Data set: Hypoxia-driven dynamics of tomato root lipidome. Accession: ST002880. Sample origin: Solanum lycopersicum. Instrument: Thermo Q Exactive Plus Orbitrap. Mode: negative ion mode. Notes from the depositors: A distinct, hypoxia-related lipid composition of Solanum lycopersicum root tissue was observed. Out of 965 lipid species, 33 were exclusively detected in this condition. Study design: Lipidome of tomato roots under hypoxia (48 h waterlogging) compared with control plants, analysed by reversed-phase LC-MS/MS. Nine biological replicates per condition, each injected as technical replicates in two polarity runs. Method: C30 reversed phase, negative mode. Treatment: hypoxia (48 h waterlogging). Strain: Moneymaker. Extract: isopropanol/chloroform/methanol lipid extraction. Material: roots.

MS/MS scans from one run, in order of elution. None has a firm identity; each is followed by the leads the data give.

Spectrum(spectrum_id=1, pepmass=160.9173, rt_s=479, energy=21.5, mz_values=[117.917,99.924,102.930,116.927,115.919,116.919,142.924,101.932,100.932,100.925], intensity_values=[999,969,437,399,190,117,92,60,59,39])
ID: Likely inorganic or metal-containing ion. Confidence 0.80. The spectrum may be mixed.

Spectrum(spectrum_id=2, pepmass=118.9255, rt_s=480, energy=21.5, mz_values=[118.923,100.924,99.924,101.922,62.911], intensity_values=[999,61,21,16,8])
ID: Likely inorganic or metal-containing ion. Confidence 0.80.

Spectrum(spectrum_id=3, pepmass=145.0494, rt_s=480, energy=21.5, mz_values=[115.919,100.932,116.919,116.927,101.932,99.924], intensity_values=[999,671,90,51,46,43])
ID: Likely inorganic or metal-containing ion. Confidence 0.80. The spectrum may be mixed.

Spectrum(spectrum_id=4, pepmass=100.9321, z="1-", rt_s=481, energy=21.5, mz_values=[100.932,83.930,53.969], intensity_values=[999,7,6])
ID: Likely inorganic or metal-containing ion. This scan alone may not settle the call. Confidence 0.78.

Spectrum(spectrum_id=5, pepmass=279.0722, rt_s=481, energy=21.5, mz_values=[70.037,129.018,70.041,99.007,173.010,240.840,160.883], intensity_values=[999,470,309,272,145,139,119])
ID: Ion formula C10H15O9-; adduct and structure open. This scan alone may not settle the call. Some main peaks are unassigned, so the spectrum may be mixed.

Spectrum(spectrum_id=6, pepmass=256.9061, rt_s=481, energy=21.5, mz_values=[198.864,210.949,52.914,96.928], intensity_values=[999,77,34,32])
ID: Likely inorganic or metal-containing ion. Confidence 0.65.

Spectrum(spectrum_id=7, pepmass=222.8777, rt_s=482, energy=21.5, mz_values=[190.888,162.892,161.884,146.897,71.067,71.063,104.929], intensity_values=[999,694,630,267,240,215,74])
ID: Likely inorganic or metal-containing ion. Confidence 0.80.

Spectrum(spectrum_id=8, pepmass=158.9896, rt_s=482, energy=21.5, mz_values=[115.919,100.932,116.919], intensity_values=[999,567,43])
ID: Likely inorganic or metal-containing ion. Confidence 0.80. The spectrum may be mixed.
